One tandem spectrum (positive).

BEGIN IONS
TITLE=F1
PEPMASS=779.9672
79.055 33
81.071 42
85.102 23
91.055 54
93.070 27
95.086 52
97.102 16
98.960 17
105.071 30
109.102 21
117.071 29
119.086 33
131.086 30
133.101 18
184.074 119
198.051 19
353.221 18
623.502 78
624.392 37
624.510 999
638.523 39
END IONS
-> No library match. No formula scored well. Fragments with one fitting formula: 95.086 C7H11+, 91.055 C7H7+. Eluted at 544 s. CE 25.

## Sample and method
MS platform: Thermo Q Exactive Plus Orbitrap
Run details: run type: pooled QC; method: positive mode, reversed phase C18; chromatography: Reversed phase; ACQUITY UPLC CSH C18 (100 x 2.1mm,1.7um); material: Liver
Data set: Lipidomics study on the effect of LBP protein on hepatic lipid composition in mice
